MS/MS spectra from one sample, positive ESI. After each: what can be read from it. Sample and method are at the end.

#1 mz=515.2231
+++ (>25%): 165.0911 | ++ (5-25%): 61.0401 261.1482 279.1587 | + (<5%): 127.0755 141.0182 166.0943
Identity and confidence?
Tentative formulas, best first: C23H35N2O11+ (score 0.44, explains 93%). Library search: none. tR 3.7 min.

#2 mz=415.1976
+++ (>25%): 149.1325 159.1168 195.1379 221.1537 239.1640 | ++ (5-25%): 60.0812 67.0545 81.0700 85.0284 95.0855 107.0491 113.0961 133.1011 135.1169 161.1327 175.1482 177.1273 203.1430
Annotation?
Ion formula probably C20H31O9+. This scan alone may not settle the call. tR 3.7 min.
Assigned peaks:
- m/z 67.0545 C5H7+
- m/z 81.0700 C6H9+
- m/z 85.0284 C4H5O2+
- m/z 95.0855 C7H11+
- m/z 107.0491 C7H7O+
- m/z 113.0961 C7H13O+
- m/z 133.1011 C10H13+
- m/z 135.1169 C10H15+
- m/z 149.1325 C11H17+
- m/z 159.1168 C12H15+
- m/z 161.1327 C12H17+
- m/z 175.1482 C13H19+
- m/z 177.1273 C12H17O+
- m/z 195.1379 C12H19O2+
- m/z 203.1430 C14H19O+
- m/z 221.1537 C14H21O2+
- m/z 239.1640 C14H23O3+

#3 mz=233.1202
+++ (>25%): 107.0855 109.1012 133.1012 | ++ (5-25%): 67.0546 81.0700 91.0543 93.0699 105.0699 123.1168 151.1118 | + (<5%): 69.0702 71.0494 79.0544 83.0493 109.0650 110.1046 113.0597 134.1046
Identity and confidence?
Tentative formulas, best first: C11H21O3S+ (score 0.81, explains 94%). Assuming C11H21O3S+: main product ions: 151.1118 C10H15O+, 133.1012 C10H13+, 123.1168 C9H15+, 109.1012 C8H13+, 107.0855 C8H11+, 105.0699 C8H9+, 93.0699 C7H9+, 91.0543 C7H7+, 83.0493 C5H7O+, 81.0700 C6H9+, 69.0702 C5H9+, 67.0546 C5H7+. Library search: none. tR 3.7 min.

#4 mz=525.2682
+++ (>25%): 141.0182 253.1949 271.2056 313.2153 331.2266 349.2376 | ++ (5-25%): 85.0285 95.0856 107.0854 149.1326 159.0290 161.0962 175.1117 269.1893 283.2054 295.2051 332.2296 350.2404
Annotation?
[M+H]+ of C27H40O10; a weak lead is CC12CC(=O)C3C(CCC4CC(O)CCC43C)C1CCC2C(=O)COC1OC(C(=O)O)C(O)C(O)C1O or something close to it. tR 3.7 min.
Assigned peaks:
- m/z 85.0285 C4H5O2+
- m/z 95.0856 C7H11+
- m/z 107.0854 C8H11+
- m/z 141.0182 C6H5O4+
- m/z 149.1326 C11H17+
- m/z 159.0290 C6H7O5+
- m/z 161.0962 C11H13O+
- m/z 175.1117 C12H15O+
- m/z 253.1949 C19H25+
- m/z 269.1893 C19H25O+
- m/z 271.2056 C19H27O+
- m/z 283.2054 C20H27O+
- m/z 295.2051 C21H27O+
- m/z 313.2153 C21H29O2+
- m/z 331.2266 C21H31O3+
- m/z 349.2376 C21H33O4+
Chance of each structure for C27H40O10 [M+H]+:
- CC12CC(=O)C3C(CCC4CC(O)CCC43C)C1CCC2C(=O)COC1OC(C(=O)O)C(O)C(O)C1O (28%)
- something else (72%)

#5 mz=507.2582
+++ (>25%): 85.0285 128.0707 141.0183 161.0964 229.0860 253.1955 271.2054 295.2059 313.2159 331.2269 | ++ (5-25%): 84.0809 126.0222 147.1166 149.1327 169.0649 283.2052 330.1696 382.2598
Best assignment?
Losses from the precursor: C6H8O6 to 331.2269. Small ions: 149.1327 C11H17+, 147.1166 C11H15+, 141.0183 C6H5O4+, 128.0707 C6H10NO2+, 85.0285 C4H5O2+, 84.0809 C5H10N+. Possible markers: 84.0809 (lysine or pipecolate immonium). No confident formula. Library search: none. tR 3.7 min.

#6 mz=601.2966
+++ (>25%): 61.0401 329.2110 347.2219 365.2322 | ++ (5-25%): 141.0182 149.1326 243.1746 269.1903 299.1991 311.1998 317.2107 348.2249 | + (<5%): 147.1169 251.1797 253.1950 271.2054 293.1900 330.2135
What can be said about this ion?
Small ions: 149.1326 C11H17+. Tentative formulas, best first: C28H45N2O12+ (score 0.24, explains 96%). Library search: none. tR 3.7 min.

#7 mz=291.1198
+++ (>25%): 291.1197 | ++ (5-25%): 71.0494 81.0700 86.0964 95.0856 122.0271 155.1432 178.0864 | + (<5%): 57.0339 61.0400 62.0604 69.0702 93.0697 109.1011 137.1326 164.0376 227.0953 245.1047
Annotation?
Small ions: 155.1432 C10H19O+, 137.1326 C10H17+, 109.1011 C8H13+, 95.0856 C7H11+, 93.0697 C7H9+, 86.0964 C5H12N+, 81.0700 C6H9+, 71.0494 C4H7O+, 69.0702 C5H9+, 62.0604 C2H8NO+, 57.0339 C3H5O+. Possible markers: 86.0964 (leucine or isoleucine immonium). No confident formula. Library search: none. tR 3.7 min.

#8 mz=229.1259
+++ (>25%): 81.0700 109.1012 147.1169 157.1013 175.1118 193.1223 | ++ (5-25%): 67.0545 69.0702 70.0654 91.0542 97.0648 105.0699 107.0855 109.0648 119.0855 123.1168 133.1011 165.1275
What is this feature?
Small ions: 165.1275 C11H17O+, 123.1168 C9H15+, 109.1012 C8H13+, 109.0648 C7H9O+, 107.0855 C8H11+, 97.0648 C6H9O+, 81.0700 C6H9+, 70.0654 C4H8N+, 69.0702 C5H9+, 67.0545 C5H7+. No confident formula. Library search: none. tR 3.8 min.

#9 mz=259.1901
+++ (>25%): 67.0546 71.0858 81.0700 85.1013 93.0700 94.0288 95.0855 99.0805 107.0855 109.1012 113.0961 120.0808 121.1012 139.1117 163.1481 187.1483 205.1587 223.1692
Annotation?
Losses from the precursor: 2 H2O to 223.1692, 3 H2O to 205.1587. Small ions: 139.1117 C9H15O+, 120.0808 C8H10N+, 113.0961 C7H13O+, 109.1012 C8H13+, 99.0805 C6H11O+, 95.0855 C7H11+, 85.1013 C6H13+, 81.0700 C6H9+, 71.0858 C5H11+, 67.0546 C5H7+. Possible markers: 120.0808 (phenylalanine immonium). No confident formula. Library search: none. tR 3.8 min.

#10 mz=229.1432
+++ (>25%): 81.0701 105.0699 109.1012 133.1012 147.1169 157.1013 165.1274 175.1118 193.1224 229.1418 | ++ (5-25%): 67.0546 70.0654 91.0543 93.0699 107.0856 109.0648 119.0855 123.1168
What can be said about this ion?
Losses from the precursor: 2 H2O to 193.1224, 3 H2O to 175.1118, CH2O2 + H2O to 165.1274. Small ions: 165.1274 C11H17O+, 123.1168 C9H15+, 109.1012 C8H13+, 109.0648 C7H9O+, 107.0856 C8H11+, 93.0699 C7H9+, 81.0701 C6H9+, 70.0654 C4H8N+, 67.0546 C5H7+. Possible markers: 70.0654 (proline immonium). No confident formula. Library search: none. tR 3.8 min.

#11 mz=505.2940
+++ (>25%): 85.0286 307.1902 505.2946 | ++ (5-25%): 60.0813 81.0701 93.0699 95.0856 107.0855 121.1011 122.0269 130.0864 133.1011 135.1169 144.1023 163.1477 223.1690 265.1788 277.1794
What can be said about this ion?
Small ions: 163.1477 C12H19+, 144.1023 C7H14NO2+, 135.1169 C10H15+, 133.1011 C10H13+, 130.0864 C6H12NO2+, 121.1011 C9H13+, 107.0855 C8H11+, 95.0856 C7H11+, 93.0699 C7H9+, 85.0286 C4H5O2+, 81.0701 C6H9+, 60.0813 C3H10N+. Possible markers: 85.0286 (the acylcarnitine marker). Tentative formulas, best first: C24H45N2O7S+ (score 0.17, explains 100%). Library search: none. tR 3.8 min.

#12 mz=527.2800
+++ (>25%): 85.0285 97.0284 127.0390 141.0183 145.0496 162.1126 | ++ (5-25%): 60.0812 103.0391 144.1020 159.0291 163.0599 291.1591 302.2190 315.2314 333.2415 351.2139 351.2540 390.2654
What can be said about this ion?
Small ions: 162.1126 C7H16NO3+, 145.0496 C6H9O4+, 144.1020 C7H14NO2+, 141.0183 C6H5O4+, 127.0390 C6H7O3+, 103.0391 C4H7O3+, 97.0284 C5H5O2+, 85.0285 C4H5O2+, 60.0812 C3H10N+. Possible markers: 85.0285 (the acylcarnitine marker). No confident formula. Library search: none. tR 3.8 min.

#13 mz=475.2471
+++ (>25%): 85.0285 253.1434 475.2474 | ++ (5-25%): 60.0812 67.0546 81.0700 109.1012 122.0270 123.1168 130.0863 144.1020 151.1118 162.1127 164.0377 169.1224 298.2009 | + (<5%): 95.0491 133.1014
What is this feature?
Ion C22H39N2O7S+, likely [M+H]+ of C22H38N2O7S; structure open. tR 3.8 min.
Assigned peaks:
- m/z 60.0812 C3H10N+
- m/z 67.0546 C5H7+
- m/z 81.0700 C6H9+
- m/z 85.0285 C4H5O2+
- m/z 95.0491 C6H7O+
- m/z 109.1012 C8H13+
- m/z 122.0270 C3H8NO2S+
- m/z 123.1168 C9H15+
- m/z 130.0863 C6H12NO2+
- m/z 144.1020 C7H14NO2+
- m/z 151.1118 C10H15O+
- m/z 162.1127 C7H16NO3+
- m/z 164.0377 C5H10NO3S+
- m/z 169.1224 C10H17O2+
- m/z 253.1434 C14H21O4+
- m/z 298.2009 C16H28NO4+
- m/z 475.2474 C22H39N2O7S+ precursor
Chance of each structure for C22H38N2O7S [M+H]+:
- CCCCCC=CC(CC(=O)OC(CC(=O)[O-])C[N+](C)(C)C)SCC(NC(C)=O)C(=O)O (in silico) (15%)
- something else (85%)

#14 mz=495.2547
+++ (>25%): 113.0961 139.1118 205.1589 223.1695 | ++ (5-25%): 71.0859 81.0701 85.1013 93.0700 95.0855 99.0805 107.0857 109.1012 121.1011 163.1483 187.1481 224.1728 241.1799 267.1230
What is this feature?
Small ions: 163.1483 C12H19+, 139.1118 C9H15O+, 121.1011 C9H13+, 113.0961 C7H13O+, 109.1012 C8H13+, 107.0857 C8H11+, 99.0805 C6H11O+, 95.0855 C7H11+, 93.0700 C7H9+, 85.1013 C6H13+, 81.0701 C6H9+, 71.0859 C5H11+. Tentative formulas, best first: C21H39N2O11+ (score 0.49, explains 96%). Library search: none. tR 3.8 min.

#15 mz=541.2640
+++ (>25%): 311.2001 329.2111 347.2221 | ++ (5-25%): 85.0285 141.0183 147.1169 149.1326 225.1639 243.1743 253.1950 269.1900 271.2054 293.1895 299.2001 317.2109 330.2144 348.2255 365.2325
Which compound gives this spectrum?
[M+H]+ of C27H40O11; a weak lead is CC12CCC(OC3OC(C(=O)O)C(O)C(O)C3O)CC1CCC1C2C(=O)CC2(C)C1CCC2(O)C(=O)CO or something close to it. Class: Steroids and steroid derivatives. tR 3.8 min.
Assigned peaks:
- m/z 85.0285 C4H5O2+
- m/z 141.0183 C6H5O4+
- m/z 147.1169 C11H15+
- m/z 149.1326 C11H17+
- m/z 225.1639 C17H21+
- m/z 243.1743 C17H23O+
- m/z 253.1950 C19H25+
- m/z 269.1900 C19H25O+
- m/z 271.2054 C19H27O+
- m/z 293.1895 C21H25O+
- m/z 299.2001 C20H27O2+
- m/z 311.2001 C21H27O2+
- m/z 317.2109 C20H29O3+
- m/z 329.2111 C21H29O3+
- m/z 347.2221 C21H31O4+
- m/z 365.2325 C21H33O5+
Chance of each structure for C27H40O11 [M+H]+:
- CC12CCC(OC3OC(C(=O)O)C(O)C(O)C3O)CC1CCC1C2C(=O)CC2(C)C1CCC2(O)C(=O)CO (33%)
- CC12CCC(O)CC1CCC1C2C(=O)CC2(C)C1CCC2(O)C(=O)COC1OC(C(=O)O)C(O)C(O)C1O (23%)
- something else (44%)

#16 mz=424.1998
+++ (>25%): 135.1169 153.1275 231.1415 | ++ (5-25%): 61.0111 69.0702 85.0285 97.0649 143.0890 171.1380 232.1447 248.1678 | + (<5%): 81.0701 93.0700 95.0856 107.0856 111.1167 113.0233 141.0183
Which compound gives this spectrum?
Losses from the precursor: C6H8O6 to 248.1678. Tentative formulas, best first: C18H34NO8S+ (score 0.70, explains 100%). Top candidate: [M+NH4]+ of C18H30O8S. Assuming C18H34NO8S+: assigned ions: 248.1678 C12H26NO2S+, 231.1415 C12H23O2S+, 171.1380 C10H19O2+, 153.1275 C10H17O+, 143.0890 C8H15S+, 135.1169 C10H15+, 107.0856 C8H11+, 97.0649 C6H9O+, 85.0285 C4H5O2+, 81.0701 C6H9+, 69.0702 C5H9+, 61.0111 C2H5S+. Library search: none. tR 3.8 min.

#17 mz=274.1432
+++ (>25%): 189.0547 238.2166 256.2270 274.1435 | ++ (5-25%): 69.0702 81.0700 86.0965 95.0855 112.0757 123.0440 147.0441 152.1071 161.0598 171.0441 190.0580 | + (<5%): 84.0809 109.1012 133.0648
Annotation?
[M+H]+ of C16H19NO3; a weak lead is O=C(C=CC=Cc1ccc(O)c(O)c1)N1CCCCC1 or something close to it. tR 3.9 min.
Assigned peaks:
- m/z 69.0702 C5H9+
- m/z 81.0700 C6H9+
- m/z 84.0809 C5H10N+
- m/z 86.0965 C5H12N+
- m/z 95.0855 C7H11+
- m/z 109.1012 C8H13+
- m/z 112.0757 C6H10NO+
- m/z 123.0440 C7H7O2+
- m/z 133.0648 C9H9O+
- m/z 147.0441 C9H7O2+
- m/z 152.1071 C9H14NO+
- m/z 161.0598 C10H9O2+
- m/z 171.0441 C11H7O2+
- m/z 189.0547 C11H9O3+
- m/z 274.1435 C16H20NO3+ precursor
Chance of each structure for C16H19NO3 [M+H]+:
- O=C(C=CC=Cc1ccc(O)c(O)c1)N1CCCCC1 (41%)
- something else (59%)

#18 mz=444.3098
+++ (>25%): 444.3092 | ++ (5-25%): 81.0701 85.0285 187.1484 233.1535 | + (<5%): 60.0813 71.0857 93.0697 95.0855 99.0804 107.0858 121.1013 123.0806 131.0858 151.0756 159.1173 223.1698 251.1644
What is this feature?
Tentative formulas, best first: C27H42NO4+ (score 0.83, explains 91%). Assuming C27H42NO4+: assigned ions: 251.1644 C15H23O3+, 233.1535 C15H21O2+, 223.1698 C14H23O2+, 187.1484 C14H19+, 159.1173 C12H15+, 151.0756 C9H11O2+, 131.0858 C10H11+, 123.0806 C8H11O+, 121.1013 C9H13+, 107.0858 C8H11+, 99.0804 C6H11O+, 95.0855 C7H11+, 93.0697 C7H9+, 85.0285 C4H5O2+, 81.0701 C6H9+, 71.0857 C5H11+, 60.0813 C3H10N+. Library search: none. tR 3.9 min.

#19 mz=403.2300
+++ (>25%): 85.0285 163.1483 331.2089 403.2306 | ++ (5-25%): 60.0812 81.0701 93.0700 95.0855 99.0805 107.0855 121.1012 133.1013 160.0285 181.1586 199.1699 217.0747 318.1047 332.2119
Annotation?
Ion formula probably C18H36NaO8+. tR 3.9 min.
Assigned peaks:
- m/z 81.0701 C6H9+
- m/z 85.0285 C4H5O2+
- m/z 93.0700 C7H9+
- m/z 95.0855 C7H11+
- m/z 99.0805 C6H11O+
- m/z 107.0855 C8H11+
- m/z 121.1012 C9H13+
- m/z 133.1013 C10H13+
- m/z 163.1483 C12H19+
- m/z 181.1586 C12H21O+
- m/z 199.1699 C12H23O2+
- m/z 331.2089 C15H32NaO6+
- m/z 403.2306 C18H36NaO8+ precursor
Chance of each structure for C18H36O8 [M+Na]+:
- CCC(C)COCCOCCOCCOCCOCCOCCC(=O)O (19%)
- CCCCCOCCOCCOCCOCCOCCOCCC(=O)O (6%)
- something else (75%)

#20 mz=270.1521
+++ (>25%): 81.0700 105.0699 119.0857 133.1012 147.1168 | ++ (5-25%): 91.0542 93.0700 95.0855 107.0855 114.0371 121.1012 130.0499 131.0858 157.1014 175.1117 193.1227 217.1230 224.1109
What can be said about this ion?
Ion formula probably C14H24NO2S+. Another ion of the same compound would help confirm this. tR 3.9 min.
Assigned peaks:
- m/z 81.0700 C6H9+
- m/z 91.0542 C7H7+
- m/z 93.0700 C7H9+
- m/z 95.0855 C7H11+
- m/z 105.0699 C8H9+
- m/z 107.0855 C8H11+
- m/z 114.0371 C5H8NS+
- m/z 119.0857 C9H11+
- m/z 121.1012 C9H13+
- m/z 131.0858 C10H11+
- m/z 133.1012 C10H13+
- m/z 147.1168 C11H15+
- m/z 157.1014 C12H13+
- m/z 175.1117 C12H15O+
- m/z 193.1227 C12H17O2+
- m/z 224.1109 C12H18NOS+

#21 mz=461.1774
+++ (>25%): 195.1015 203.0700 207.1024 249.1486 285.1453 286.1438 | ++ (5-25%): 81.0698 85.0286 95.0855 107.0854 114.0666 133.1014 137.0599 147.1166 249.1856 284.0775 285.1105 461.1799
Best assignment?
Losses from the precursor: C6H8O6 to 285.1453. Small ions: 147.1166 C11H15+, 133.1014 C10H13+, 107.0854 C8H11+, 95.0855 C7H11+, 85.0286 C4H5O2+, 81.0698 C6H9+. No confident formula. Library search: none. tR 3.9 min.

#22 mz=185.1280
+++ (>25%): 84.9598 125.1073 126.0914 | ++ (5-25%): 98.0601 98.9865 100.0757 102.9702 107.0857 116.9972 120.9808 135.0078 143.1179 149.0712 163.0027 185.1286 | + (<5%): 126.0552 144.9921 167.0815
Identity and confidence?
Ion C9H17N2O2+, likely [M+H]+ of C9H16N2O2; structure open. tR 3.9 min.
Assigned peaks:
- m/z 98.0601 C5H8NO+
- m/z 100.0757 C5H10NO+
- m/z 107.0857 C8H11+
- m/z 125.1073 C7H13N2+
- m/z 126.0552 C6H8NO2+
- m/z 126.0914 C7H12NO+
- m/z 143.1179 C7H15N2O+
- m/z 185.1286 C9H17N2O2+ precursor
Chance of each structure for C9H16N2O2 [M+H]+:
- N-[3-(2-oxopyrrolidin-1-yl)propyl]acetamide, CC(=O)NCCCN1CCCC1=O (46%)
- something else (54%)

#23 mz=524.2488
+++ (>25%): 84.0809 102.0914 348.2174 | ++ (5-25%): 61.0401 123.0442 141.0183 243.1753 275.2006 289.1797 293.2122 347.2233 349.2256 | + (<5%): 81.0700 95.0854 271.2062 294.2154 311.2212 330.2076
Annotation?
Ion C26H38NO10+, likely [M+H]+ of C26H37NO10; structure open. tR 3.9 min.
Assigned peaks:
- m/z 81.0700 C6H9+
- m/z 84.0809 C5H10N+
- m/z 95.0854 C7H11+
- m/z 102.0914 C5H12NO+
- m/z 123.0442 C7H7O2+
- m/z 141.0183 C6H5O4+
- m/z 243.1753 C17H23O+
- m/z 271.2062 C19H27O+
- m/z 275.2006 C18H27O2+
- m/z 289.1797 C18H25O3+
- m/z 293.2122 C18H29O3+
- m/z 311.2212 C18H31O4+
- m/z 330.2076 C20H28NO3+
- m/z 348.2174 C20H30NO4+

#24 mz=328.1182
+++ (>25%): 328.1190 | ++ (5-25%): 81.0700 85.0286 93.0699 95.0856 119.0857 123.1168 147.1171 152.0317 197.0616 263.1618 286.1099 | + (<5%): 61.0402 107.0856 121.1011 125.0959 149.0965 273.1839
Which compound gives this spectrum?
Ion C13H23NNaO5S+, likely [M+Na]+ of C13H23NO5S; structure open. Another ion of the same compound would help confirm this. tR 3.9 min.
Assigned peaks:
- m/z 81.0700 C6H9+
- m/z 85.0286 C4H5O2+
- m/z 93.0699 C7H9+
- m/z 95.0856 C7H11+
- m/z 107.0856 C8H11+
- m/z 119.0857 C9H11+
- m/z 121.1011 C9H13+
- m/z 123.1168 C9H15+
- m/z 125.0959 C8H13O+
- m/z 147.1171 C11H15+
- m/z 149.0965 C10H13O+
- m/z 152.0317 C5H7NNaO3+
- m/z 286.1099 C13H20NO4S+
- m/z 328.1190 C13H23NNaO5S+ precursor

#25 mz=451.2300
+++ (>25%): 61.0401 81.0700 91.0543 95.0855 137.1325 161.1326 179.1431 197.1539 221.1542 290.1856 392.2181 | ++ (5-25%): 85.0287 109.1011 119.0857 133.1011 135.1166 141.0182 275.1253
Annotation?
Small ions: 161.1326 C12H17+, 137.1325 C10H17+, 135.1166 C10H15+, 133.1011 C10H13+, 119.0857 C9H11+, 109.1011 C8H13+, 95.0855 C7H11+, 91.0543 C7H7+, 85.0287 C4H5O2+, 81.0700 C6H9+. Possible markers: 91.0543 (benzyl or tropylium). Tentative formulas, best first: C22H36NaO8+ (score 0.17, explains 94%). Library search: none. tR 3.9 min.

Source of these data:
Species: Homo sapiens
Instrument: Q Exactive
Preparation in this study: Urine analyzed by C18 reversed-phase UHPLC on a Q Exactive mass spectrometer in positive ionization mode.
Clinical group: healthy
Material: urine
Method: C18 RP-UHPLC positive mode, Q Exactive
Project: SEED Grants - - Urine
